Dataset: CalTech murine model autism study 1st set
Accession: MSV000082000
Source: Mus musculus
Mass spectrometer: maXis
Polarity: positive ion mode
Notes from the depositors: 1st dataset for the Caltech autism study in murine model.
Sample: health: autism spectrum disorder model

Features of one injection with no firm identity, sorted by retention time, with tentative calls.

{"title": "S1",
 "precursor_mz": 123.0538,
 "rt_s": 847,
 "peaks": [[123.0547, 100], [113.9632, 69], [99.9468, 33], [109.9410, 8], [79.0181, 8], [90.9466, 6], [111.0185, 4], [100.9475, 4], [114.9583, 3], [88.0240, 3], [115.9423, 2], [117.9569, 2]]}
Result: Reads as inorganic or metal-containing ion.

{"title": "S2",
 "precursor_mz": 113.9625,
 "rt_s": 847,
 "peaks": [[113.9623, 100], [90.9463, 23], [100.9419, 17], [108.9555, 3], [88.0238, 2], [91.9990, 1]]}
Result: Reads as inorganic or metal-containing ion.

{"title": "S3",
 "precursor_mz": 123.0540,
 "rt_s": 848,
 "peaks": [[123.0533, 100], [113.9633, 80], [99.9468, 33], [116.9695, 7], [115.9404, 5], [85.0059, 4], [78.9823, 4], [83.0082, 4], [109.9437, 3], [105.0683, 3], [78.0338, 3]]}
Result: Reads as inorganic or metal-containing ion.

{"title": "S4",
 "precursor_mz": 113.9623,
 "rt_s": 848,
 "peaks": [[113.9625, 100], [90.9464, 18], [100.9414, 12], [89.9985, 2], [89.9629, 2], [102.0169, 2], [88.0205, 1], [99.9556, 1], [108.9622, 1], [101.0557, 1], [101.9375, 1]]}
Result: Reads as inorganic or metal-containing ion.

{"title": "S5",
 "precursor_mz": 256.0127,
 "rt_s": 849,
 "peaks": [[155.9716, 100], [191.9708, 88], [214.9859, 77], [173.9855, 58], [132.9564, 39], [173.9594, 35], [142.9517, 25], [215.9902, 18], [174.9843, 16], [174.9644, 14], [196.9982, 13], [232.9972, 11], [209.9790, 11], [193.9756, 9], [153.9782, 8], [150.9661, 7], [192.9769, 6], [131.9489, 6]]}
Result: Reads as inorganic or metal-containing ion.

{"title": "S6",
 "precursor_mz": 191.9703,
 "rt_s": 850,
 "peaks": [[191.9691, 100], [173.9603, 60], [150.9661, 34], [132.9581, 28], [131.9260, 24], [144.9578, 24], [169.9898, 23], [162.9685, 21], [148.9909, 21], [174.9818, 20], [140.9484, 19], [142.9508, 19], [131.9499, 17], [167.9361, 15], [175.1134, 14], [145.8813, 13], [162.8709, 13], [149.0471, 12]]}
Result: Reads as inorganic or metal-containing ion.

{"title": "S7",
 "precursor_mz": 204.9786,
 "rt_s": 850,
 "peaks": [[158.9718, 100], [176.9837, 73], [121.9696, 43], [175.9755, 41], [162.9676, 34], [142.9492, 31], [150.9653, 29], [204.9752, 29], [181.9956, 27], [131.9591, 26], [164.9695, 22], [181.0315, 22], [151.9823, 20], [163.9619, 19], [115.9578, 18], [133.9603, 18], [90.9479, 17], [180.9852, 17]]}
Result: Reads as inorganic or metal-containing ion.

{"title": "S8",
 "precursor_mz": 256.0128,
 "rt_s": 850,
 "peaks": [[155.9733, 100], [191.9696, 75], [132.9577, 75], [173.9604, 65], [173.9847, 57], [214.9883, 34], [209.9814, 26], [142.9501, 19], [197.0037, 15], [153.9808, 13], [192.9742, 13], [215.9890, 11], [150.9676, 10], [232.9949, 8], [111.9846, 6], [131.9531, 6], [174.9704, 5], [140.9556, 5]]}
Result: Reads as inorganic or metal-containing ion.
